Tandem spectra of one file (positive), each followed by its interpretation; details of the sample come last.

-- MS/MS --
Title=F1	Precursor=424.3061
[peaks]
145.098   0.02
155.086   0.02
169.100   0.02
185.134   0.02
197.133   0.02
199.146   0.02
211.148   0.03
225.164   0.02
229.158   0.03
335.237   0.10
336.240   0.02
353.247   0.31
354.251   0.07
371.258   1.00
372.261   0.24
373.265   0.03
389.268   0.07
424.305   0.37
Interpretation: [M+NH4]+ of C24H38O5; probably 3-Dehydrocholic acid, CC(CCC(=O)O)C1CCC2C3C(O)CC4CC(=O)CCC4(C)C3CC(O)C12C or a near isomer. Likely class: Steroids and steroid derivatives. (p = 0.86). Observed at 4.6 min.
Chance of each structure for C24H38O5 [M+NH4]+: 0.39 3-Dehydrocholic acid, CC(CCC(=O)O)C1CCC2C3C(O)CC4CC(=O)CCC4(C)C3CC(O)C12C | 0.61 not listed
Peak formulas, by exact mass: 335.237 C24H31O+ (H11NO4 lost) | 353.247 C24H33O2+ (H9NO3 lost) | 371.258 C24H35O3+ (2 H2O + NH3 lost) | 389.268 C24H37O4+ (H2O + NH3 lost) | 424.305 C24H42NO5+ precursor

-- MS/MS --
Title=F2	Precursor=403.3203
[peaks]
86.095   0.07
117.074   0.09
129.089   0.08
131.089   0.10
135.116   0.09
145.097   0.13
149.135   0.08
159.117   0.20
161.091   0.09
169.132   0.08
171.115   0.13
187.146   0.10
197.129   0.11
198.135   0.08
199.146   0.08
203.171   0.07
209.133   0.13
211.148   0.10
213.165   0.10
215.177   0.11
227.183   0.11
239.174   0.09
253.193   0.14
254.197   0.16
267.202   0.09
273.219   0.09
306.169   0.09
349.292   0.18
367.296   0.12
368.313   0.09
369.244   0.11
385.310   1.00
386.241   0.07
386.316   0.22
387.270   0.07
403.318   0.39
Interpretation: The ion is C26H43O3+. Observed at 4.5 min.

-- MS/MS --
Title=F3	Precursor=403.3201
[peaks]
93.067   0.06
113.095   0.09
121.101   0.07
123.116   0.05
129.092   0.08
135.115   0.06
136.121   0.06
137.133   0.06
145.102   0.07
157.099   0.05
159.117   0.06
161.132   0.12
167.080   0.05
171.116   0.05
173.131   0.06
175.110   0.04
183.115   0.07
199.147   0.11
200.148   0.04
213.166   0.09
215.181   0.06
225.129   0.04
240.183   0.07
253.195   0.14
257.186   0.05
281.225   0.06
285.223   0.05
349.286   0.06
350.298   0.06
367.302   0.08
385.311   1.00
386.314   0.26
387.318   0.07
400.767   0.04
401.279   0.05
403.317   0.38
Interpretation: The ion is C26H43O3+. This scan alone may not settle the call. Observed at 4.5 min.

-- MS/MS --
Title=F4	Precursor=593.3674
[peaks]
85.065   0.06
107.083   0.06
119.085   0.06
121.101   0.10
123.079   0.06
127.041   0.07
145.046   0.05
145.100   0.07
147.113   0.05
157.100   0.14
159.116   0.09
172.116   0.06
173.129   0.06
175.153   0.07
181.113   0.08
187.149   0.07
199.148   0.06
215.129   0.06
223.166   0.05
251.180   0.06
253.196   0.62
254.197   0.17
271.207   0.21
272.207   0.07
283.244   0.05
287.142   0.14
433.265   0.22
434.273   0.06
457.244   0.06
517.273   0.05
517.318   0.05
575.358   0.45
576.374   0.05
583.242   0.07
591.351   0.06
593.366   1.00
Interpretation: The ion is C33H53O9+. This scan alone may not settle the call. Observed at 4.7 min.

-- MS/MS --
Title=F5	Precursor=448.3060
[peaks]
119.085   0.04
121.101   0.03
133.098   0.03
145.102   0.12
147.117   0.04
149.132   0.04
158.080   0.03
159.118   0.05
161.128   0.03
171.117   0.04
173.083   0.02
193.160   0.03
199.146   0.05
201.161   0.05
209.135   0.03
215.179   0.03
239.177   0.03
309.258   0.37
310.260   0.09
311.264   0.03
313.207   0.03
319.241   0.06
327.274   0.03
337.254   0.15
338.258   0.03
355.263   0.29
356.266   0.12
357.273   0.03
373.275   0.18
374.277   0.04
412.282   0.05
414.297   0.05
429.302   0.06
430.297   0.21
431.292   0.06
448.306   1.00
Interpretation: The ion is C26H42NO5+. This scan alone may not settle the call. Observed at 4.5 min.

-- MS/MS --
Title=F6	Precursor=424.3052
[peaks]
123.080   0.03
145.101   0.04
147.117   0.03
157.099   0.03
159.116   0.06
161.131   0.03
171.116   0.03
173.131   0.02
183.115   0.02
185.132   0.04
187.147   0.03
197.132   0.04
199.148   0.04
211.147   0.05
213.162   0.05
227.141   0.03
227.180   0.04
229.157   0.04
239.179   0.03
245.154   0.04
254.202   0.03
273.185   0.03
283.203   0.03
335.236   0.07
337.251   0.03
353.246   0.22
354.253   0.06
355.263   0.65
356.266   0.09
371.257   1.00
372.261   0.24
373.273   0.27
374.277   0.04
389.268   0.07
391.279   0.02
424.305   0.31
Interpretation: [M+NH4]+ of C24H38O5; a weak lead is 3-alpha-7-beta-12-keto, CC(CCC(=O)O)C1CCC2C3C(O)CC4CC(O)CCC4(C)C3CC(=O)C12C or something close to it. Likely class: Steroids and steroid derivatives. (p = 0.63). Observed at 4.6 min.
Chance of each structure for C24H38O5 [M+NH4]+: 0.41 3-alpha-7-beta-12-keto, CC(CCC(=O)O)C1CCC2C3C(O)CC4CC(O)CCC4(C)C3CC(=O)C12C | 0.11 6alpha,7alpha-Dihydroxy-3-oxo-5beta-cholan-24-oic Acid, CC(CCC(=O)O)C1CCC2C3C(O)C(O)C4CC(=O)CCC4(C)C3CCC12C | 0.05 6beta,12alpha-Dihydroxy-3-oxo-5beta-cholan-24-oic Acid, CC(CCC(=O)O)C1CCC2C3CC(O)C4CC(=O)CCC4(C)C3CC(O)C12C | 0.04 CC(CCC(=O)O)C1CCC2C3CCC4CC(O)CC(=O)C4(C)C3CC(O)C12C | 0.03 CC(CCC(=O)O)C1CCC2C3OC(=O)CC4CC(O)CCC4(C)C3CCC12C | 0.36 not listed
Peak formulas, by exact mass: 145.101 C11H13+ | 159.116 C12H15+ | 185.132 C14H17+ | 199.148 C15H19+ | 211.147 C16H19+ | 213.162 C16H21+ | 335.236 C24H31O+ (H11NO4 lost) | 353.246 C24H33O2+ (H9NO3 lost) | 371.257 C24H35O3+ (2 H2O + NH3 lost) | 389.268 C24H37O4+ (H2O + NH3 lost) | 424.305 C24H42NO5+ precursor

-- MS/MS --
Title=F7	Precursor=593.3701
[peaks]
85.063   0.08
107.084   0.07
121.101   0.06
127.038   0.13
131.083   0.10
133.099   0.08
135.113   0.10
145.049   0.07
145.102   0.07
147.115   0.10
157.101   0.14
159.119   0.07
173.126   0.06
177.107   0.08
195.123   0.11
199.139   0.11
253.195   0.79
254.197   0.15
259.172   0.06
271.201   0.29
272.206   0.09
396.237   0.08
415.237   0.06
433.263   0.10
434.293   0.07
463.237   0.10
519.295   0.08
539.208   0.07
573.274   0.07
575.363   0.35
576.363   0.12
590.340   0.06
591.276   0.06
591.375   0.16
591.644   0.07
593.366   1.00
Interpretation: Best ion formula, uncertain: C33H53O9+. Observed at 4.6 min.

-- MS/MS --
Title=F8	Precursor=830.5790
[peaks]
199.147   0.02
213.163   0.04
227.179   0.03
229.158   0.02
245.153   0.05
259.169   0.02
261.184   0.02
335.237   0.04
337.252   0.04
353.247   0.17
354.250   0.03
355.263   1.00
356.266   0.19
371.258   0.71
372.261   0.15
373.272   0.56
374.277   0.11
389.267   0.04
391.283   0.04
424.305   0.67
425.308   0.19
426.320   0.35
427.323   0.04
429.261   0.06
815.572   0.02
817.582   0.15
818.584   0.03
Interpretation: Best ion formula, uncertain: C48H80NO10+. This ion alone may not settle the call. (p = 0.83). Observed at 4.6 min.
Peak formulas, by exact mass: 245.153 C16H21O2+ | 335.237 C24H31O+ | 337.252 C24H33O+ | 353.247 C24H33O2+ | 355.263 C24H35O2+ | 373.272 C24H37O3+ | 391.283 C24H39O4+ | 424.305 C24H42NO5+ | 426.320 C24H44NO5+ | 429.261 C26H37O5+

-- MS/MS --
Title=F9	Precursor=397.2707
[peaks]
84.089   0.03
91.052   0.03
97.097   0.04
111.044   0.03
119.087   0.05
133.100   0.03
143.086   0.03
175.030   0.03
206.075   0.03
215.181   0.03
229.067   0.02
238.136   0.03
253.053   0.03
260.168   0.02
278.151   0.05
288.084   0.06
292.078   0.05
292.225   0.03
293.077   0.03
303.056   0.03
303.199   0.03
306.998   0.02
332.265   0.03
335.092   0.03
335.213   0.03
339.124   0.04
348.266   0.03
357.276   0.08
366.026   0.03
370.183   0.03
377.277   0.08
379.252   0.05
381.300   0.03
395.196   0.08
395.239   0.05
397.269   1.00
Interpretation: Best ion formula, uncertain: C24H38NaO3+. This scan alone may not settle the call. Observed at 4.5 min.

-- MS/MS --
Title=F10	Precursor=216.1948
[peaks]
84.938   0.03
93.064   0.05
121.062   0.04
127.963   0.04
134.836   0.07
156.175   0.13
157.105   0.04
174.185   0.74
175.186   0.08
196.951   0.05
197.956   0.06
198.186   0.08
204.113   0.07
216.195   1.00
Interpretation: Ion C12H26NO2+, likely [M+H]+ of C12H25NO2; structure open. This scan alone may not settle the call. (p = 0.91). Observed at 4.5 min.
Chance of each structure for C12H25NO2 [M+H]+: 0.13 CC(=O)NCCCCCCCCCCO (in silico) | 0.04 CCCCCCCCN(CCO)C(C)=O (in silico) | 0.83 not listed
Peak formulas, by exact mass: 174.185 C10H24NO+ (C2H2O lost) | 216.195 C12H26NO2+ precursor

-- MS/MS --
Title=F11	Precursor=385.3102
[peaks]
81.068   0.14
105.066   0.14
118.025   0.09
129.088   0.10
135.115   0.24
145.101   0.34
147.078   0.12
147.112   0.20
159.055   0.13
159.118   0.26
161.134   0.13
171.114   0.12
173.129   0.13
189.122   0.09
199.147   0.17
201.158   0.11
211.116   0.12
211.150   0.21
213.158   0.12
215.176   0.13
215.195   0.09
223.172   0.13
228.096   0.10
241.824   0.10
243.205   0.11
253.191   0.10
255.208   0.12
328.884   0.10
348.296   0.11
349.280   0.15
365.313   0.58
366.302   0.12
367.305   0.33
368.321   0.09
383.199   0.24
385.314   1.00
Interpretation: Low-mass fragments fit 145.101 C11H13+. Observed at 4.5 min.

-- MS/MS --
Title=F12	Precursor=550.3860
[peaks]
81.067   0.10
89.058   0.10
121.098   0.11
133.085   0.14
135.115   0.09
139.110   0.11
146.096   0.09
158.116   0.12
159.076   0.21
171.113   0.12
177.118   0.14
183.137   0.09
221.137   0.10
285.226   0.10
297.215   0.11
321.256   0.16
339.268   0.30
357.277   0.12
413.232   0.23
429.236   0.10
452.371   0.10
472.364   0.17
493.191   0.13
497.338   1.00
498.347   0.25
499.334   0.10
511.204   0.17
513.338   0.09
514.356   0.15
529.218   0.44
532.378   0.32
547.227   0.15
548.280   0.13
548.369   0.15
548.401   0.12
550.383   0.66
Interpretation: [M+H]+ of C30H51N3O6; a weak lead is Citrulline-DCA, CC(CCC(=O)NC(CCCNC(N)=O)C(=O)O)C1CCC2C3CCC4CC(O)CCC4(C)C3CC(O)C12C or something close to it. (p = 0.58). Observed at 4.5 min.
Chance of each structure for C30H51N3O6 [M+H]+: 0.32 Citrulline-DCA, CC(CCC(=O)NC(CCCNC(N)=O)C(=O)O)C1CCC2C3CCC4CC(O)CCC4(C)C3CC(O)C12C | 0.06 Citrulline-UDCA, CC(CCC(=O)NC(CCCNC(N)=O)C(=O)O)C1CCC2C3C(O)CC4CC(O)CCC4(C)C3CCC12C | 0.62 not listed
Peak formulas, by exact mass: 135.115 C10H15+ | 146.096 C10H12N+ | 158.116 C8H16NO2+ | 159.076 C6H11N2O3+ | 183.137 C11H19O2+ | 297.215 C16H29N2O3+ | 339.268 C24H35O+ | 357.277 C24H37O2+ (C6H15N3O4 lost) | 452.371 C27H50NO4+ (C3H2N2O2 lost) | 472.364 C29H48N2O3+• | 497.338 C30H45N2O4+ (2 H2O + NH3 lost) | 498.347 C26H48N3O6+ (C4H4 lost) | 499.334 C29H45N3O4+• | 514.356 C30H48N3O4+ (2 H2O lost) | 550.383 C30H52N3O6+ precursor

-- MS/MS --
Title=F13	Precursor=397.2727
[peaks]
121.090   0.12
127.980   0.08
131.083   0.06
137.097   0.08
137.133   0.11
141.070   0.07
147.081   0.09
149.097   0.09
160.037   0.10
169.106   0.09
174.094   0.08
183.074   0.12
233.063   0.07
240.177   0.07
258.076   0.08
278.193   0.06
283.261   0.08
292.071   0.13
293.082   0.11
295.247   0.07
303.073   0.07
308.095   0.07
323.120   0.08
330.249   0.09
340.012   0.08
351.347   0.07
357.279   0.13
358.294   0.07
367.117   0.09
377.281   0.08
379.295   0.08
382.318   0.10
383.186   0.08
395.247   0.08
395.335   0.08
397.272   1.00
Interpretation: Best ion formula, uncertain: C26H37O3+. Observed at 4.5 min.

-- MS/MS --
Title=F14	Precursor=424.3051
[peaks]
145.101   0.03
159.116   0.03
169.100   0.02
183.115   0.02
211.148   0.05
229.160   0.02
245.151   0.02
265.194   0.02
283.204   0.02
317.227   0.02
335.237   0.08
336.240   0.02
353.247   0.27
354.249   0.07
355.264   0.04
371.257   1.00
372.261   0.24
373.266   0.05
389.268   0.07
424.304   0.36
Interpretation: [M+NH4]+ of C24H38O5; probably 3-Dehydrocholic acid, CC(CCC(=O)O)C1CCC2C3C(O)CC4CC(=O)CCC4(C)C3CC(O)C12C or a near isomer. Likely class: Steroids and steroid derivatives. (p = 0.87). Observed at 4.6 min.
Chance of each structure for C24H38O5 [M+NH4]+: 0.39 3-Dehydrocholic acid, CC(CCC(=O)O)C1CCC2C3C(O)CC4CC(=O)CCC4(C)C3CC(O)C12C | 0.61 not listed
Peak formulas, by exact mass: 211.148 C16H19+ | 353.247 C24H33O2+ (H9NO3 lost) | 371.257 C24H35O3+ (2 H2O + NH3 lost) | 389.268 C24H37O4+ (H2O + NH3 lost) | 424.304 C24H42NO5+ precursor

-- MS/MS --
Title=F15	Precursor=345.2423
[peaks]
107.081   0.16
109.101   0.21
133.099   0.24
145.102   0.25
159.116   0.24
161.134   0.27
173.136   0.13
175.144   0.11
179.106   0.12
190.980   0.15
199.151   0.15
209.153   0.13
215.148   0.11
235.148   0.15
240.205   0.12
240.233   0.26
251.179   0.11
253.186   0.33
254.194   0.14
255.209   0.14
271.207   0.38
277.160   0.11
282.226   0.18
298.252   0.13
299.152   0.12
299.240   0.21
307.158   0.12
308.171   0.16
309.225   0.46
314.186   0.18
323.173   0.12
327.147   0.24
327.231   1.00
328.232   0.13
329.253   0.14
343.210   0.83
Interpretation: The ion is C22H33O3+. Observed at 4.8 min.

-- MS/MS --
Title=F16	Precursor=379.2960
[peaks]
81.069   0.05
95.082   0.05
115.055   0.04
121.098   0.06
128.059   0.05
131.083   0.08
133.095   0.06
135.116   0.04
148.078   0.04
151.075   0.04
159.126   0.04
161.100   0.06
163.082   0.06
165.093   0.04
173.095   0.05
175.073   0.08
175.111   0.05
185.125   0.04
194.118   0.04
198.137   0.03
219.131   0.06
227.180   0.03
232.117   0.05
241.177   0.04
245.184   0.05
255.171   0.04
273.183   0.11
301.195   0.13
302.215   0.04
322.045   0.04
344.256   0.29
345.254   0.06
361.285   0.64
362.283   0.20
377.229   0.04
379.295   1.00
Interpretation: Best ion formula, uncertain: C22H39N2O3+. Observed at 4.5 min.

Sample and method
Organism or sample type: Homo sapiens
Mass spectrometer: maXis impact HD
Study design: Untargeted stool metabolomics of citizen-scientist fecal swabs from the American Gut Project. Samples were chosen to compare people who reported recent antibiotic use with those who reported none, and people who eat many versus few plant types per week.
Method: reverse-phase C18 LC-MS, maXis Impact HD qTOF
Extract: 90% ethanol-water
Material: stool (fecal swab)
Title: American Gut Phase 1 - Metabolomics
